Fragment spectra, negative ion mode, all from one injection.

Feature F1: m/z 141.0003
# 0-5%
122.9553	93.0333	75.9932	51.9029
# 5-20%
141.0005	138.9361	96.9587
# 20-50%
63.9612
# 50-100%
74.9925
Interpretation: Likely inorganic or metal-containing ion. This scan alone may not settle the call. (p = 0.78) The spectrum may be mixed. Observed at 898 s. Energy setting: 35.

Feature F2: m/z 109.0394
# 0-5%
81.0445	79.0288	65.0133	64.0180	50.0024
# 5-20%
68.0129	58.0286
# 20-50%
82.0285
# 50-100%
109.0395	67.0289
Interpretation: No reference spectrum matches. Formula: undetermined. Mass differences fit HCN to 82.0285, C2H2O to 67.0289. Observed at 898 s. Energy setting: 35.

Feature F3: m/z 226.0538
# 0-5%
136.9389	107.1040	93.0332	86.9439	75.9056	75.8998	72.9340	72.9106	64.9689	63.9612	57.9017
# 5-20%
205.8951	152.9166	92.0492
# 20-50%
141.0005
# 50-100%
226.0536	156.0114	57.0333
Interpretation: Best ion formula, uncertain: C10H12NO3S-. This spectrum alone may not be enough to confirm it. Observed at 901 s. Energy setting: 35.

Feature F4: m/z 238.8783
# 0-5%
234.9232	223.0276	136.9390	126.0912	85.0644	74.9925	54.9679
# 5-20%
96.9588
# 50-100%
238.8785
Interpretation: Likely inorganic or metal-containing ion. This scan alone may not settle the call. (p = 0.78). Observed at 901 s. Energy setting: 35.

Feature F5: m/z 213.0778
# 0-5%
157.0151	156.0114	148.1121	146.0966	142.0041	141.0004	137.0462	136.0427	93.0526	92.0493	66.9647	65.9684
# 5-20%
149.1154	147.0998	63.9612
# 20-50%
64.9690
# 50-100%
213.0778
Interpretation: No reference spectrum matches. Formula: undetermined. Mass differences fit C4H8 to 157.0151. Low-mass fragments fit 157.0151 C6H5O5-. Observed at 904 s. Energy setting: 35.

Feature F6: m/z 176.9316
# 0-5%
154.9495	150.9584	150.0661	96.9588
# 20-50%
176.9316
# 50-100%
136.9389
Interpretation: Likely inorganic or metal-containing ion. (p = 0.80). Observed at 906 s. Energy setting: 35.

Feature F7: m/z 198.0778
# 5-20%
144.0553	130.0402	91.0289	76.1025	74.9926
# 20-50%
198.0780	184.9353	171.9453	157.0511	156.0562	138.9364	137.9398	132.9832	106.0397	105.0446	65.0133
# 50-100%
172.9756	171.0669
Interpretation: Best ion formula, uncertain: C10H8N5-. This scan alone may not settle the call. Observed at 908 s. Energy setting: 35.

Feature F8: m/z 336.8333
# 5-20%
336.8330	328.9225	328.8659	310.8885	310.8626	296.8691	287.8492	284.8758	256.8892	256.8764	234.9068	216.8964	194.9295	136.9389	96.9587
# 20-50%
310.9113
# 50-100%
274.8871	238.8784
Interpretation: Likely inorganic or metal-containing ion. (p = 0.80). Observed at 909 s. Energy setting: 35.

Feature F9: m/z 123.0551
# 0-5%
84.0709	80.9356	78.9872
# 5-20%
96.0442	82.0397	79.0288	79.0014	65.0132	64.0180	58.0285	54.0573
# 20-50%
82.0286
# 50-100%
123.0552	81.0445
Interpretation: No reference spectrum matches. Formula: undetermined. Mass differences fit HCN to 96.0442, C2H2O to 81.0445. Observed at 910 s. Energy setting: 35.

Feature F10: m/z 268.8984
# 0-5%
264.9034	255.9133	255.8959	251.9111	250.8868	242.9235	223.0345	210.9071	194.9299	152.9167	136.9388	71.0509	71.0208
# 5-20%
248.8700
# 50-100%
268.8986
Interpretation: Likely inorganic or metal-containing ion. (p = 0.80). Observed at 911 s. Energy setting: 35.

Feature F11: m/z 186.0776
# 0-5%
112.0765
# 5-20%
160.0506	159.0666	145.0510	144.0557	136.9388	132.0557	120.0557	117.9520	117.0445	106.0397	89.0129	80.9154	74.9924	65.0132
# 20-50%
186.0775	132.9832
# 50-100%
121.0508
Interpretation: Ion formula C9H8N5-; adduct and structure open. This scan alone may not settle the call. Observed at 913 s. Energy setting: 35.

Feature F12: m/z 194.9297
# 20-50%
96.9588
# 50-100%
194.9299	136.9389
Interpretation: Likely inorganic or metal-containing ion. (p = 0.80). Observed at 914 s. Energy setting: 35.

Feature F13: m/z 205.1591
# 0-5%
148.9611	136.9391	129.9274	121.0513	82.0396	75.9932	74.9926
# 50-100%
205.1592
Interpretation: Best ion formula, uncertain: C14H21O-. This scan alone may not settle the call. Observed at 915 s. Energy setting: 35.

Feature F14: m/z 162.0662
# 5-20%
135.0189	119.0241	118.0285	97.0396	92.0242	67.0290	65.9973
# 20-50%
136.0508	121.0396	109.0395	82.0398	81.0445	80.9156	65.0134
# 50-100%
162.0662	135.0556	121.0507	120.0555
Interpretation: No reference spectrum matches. Formula: undetermined. Mass differences fit HCN to 135.0556, C2H2O to 120.0555. Low-mass fragments fit 121.0507 C4H9O4-. Observed at 917 s. Energy setting: 35.

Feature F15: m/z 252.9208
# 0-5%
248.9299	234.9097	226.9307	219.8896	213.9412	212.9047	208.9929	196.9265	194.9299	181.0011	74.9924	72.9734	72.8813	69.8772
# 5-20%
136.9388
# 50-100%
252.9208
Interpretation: Likely inorganic or metal-containing ion. (p = 0.80). Observed at 917 s. Energy setting: 35.

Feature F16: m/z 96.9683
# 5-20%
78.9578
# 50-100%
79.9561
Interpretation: Likely inorganic or metal-containing ion. This scan alone may not settle the call. (p = 0.78) The spectrum may be mixed. Observed at 919 s. Energy setting: 35.

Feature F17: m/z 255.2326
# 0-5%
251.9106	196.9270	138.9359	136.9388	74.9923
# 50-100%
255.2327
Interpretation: Best ion formula, uncertain: C16H31O2-. This scan alone may not settle the call. Observed at 920 s. Energy setting: 35.

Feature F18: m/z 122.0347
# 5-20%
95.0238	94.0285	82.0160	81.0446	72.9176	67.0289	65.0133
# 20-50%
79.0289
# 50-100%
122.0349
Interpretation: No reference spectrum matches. Formula: undetermined. Mass differences fit HCN to 95.0238, HNCO to 79.0289. Observed at 925 s. Energy setting: 35.

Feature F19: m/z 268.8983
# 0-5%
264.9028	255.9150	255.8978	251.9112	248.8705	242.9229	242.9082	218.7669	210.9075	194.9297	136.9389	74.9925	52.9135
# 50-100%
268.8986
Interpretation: Likely inorganic or metal-containing ion. (p = 0.80). Observed at 932 s. Energy setting: 35.

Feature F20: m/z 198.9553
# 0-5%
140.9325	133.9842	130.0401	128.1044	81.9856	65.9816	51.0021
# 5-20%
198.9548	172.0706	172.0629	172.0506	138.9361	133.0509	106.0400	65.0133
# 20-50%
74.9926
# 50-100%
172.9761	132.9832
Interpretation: Likely inorganic or metal-containing ion. (p = 0.80). Observed at 932 s. Energy setting: 35.

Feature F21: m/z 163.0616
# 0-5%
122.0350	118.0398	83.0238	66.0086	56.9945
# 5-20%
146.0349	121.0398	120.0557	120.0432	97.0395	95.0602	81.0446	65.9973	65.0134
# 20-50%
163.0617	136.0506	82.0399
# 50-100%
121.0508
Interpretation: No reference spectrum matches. Formula: undetermined. Mass differences fit HCN to 136.0506, C2H2O to 121.0508, HNCO to 120.0557. Low-mass fragments fit 121.0508 C4H9O4-. Observed at 933 s. Energy setting: 35.

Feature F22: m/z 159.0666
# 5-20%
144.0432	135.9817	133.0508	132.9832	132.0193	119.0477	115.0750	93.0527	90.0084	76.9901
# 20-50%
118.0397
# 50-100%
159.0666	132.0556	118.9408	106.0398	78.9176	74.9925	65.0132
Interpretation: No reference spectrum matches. Formula: undetermined. Mass differences fit HCN to 132.0556. Low-mass fragments fit 133.0508 C5H9O4-. Observed at 938 s. Energy setting: 35.

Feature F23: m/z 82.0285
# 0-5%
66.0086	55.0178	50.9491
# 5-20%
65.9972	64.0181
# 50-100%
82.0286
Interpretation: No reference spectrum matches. Formula: undetermined. Mass differences fit H2O to 64.0181, HCN to 55.0178. Observed at 940 s. Energy setting: 35.

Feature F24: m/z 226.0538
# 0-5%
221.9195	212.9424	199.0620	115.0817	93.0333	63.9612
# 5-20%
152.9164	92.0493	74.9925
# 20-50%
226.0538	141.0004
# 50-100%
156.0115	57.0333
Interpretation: Best ion formula, uncertain: C10H12NO3S-. This spectrum alone may not be enough to confirm it. Observed at 941 s. Energy setting: 35.

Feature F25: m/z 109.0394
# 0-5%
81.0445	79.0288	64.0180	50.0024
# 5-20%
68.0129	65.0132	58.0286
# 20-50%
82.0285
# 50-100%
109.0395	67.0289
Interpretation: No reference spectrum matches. Formula: undetermined. Mass differences fit HCN to 82.0285, C2H2O to 67.0289. Observed at 943 s. Energy setting: 35.

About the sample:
Acquired on: Q Exactive
Preparation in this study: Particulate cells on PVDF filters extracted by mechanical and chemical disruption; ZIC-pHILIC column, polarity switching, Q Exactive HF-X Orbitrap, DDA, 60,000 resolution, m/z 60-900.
This injection: method: HILIC negative mode DDA; run type: pooled QC; chromatography: HILIC; SeQuant ZIC- pHILIC (150 x 2.1mm,5um); material: Marine particulate matter
Data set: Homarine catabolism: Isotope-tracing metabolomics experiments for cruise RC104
